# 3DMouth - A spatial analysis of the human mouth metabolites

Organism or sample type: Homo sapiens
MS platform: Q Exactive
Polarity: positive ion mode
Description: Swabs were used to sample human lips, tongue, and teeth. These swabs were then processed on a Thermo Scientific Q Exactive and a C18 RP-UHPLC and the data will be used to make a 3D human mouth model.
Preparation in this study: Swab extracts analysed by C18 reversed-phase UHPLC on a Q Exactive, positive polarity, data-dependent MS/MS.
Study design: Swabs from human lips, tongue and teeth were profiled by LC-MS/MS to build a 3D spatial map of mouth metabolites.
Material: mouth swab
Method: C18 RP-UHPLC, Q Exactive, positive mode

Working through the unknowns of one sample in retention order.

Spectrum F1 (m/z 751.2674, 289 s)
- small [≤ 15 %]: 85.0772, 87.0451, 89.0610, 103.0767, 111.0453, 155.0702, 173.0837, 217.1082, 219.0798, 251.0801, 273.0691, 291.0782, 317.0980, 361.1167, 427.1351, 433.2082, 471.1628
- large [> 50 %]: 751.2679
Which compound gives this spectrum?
Low-mass fragments fit 111.0453 C6H7O2+, 87.0451 C4H7O2+.

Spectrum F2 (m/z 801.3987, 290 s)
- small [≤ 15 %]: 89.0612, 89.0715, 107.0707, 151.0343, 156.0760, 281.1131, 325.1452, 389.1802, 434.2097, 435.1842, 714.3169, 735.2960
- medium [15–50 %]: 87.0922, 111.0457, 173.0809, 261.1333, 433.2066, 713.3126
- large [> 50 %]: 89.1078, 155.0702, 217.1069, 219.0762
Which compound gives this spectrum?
Low-mass fragments fit 107.0707 C4H11O3+, 89.1078 C4H13N2+, 89.0715 C3H9N2O+, 87.0922 C4H11N2+.

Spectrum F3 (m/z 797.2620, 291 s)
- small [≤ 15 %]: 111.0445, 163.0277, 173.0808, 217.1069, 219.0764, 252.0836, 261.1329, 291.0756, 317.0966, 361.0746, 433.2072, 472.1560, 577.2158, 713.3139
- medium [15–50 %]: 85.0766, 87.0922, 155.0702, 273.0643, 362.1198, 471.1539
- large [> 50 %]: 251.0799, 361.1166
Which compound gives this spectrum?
Low-mass fragments fit 111.0445 C6H7O2+, 87.0922 C4H11N2+, 85.0766 C4H9N2+.

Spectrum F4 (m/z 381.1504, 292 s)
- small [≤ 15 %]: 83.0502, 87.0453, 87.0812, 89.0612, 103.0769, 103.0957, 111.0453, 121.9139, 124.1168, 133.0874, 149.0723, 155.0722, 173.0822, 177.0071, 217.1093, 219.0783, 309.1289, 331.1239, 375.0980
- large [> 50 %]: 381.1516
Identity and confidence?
Low-mass fragments fit 111.0453 C6H7O2+, 87.0812 C5H11O+, 83.0502 C5H7O+.

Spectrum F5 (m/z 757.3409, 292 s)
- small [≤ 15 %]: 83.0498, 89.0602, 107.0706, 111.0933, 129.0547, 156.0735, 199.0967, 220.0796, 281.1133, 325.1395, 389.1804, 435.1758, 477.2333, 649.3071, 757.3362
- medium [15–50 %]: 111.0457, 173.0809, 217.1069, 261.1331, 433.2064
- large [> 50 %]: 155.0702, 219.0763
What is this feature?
Low-mass fragments fit 107.0706 C4H11O3+, 89.0602 C4H9O2+, 83.0498 C5H7O+.

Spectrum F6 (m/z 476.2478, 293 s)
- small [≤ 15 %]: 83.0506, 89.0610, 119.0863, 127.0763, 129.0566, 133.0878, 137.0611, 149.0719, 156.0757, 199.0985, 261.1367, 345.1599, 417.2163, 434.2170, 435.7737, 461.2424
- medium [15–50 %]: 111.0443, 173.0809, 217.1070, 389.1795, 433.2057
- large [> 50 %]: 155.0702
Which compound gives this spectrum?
Tentative composition C22H38NO10+. Another ion of the same compound would help confirm this.

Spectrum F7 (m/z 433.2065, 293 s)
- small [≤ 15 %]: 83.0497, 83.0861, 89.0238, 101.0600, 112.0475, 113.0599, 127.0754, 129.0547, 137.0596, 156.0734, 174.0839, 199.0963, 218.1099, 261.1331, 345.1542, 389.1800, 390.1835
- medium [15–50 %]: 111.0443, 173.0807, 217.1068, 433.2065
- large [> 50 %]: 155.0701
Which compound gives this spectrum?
Tentatively 1,4,7,14,17,20-hexaoxacyclohexacosane-8,13,21,26-tetrone, O=C1CCCCC(=O)OCCOCCOC(=O)CCCCC(=O)OCCOCCO1 (C20H32O10, [M+H]+). Likely class: Carboxylic acids and derivatives.
Possible structures for C20H32O10 [M+H]+ (probability): 0.67 1,4,7,14,17,20-hexaoxacyclohexacosane-8,13,21,26-tetrone, O=C1CCCCC(=O)OCCOCCOC(=O)CCCCC(=O)OCCOCCO1; 0.33 something else

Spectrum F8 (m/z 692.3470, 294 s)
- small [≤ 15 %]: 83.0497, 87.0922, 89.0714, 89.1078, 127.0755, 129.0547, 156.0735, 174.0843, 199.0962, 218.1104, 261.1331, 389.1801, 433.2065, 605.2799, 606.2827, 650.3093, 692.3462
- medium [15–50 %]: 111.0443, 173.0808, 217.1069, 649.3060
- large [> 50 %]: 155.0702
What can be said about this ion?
Tentative composition C32H54NO15+. Another ion of the same compound would help confirm this.
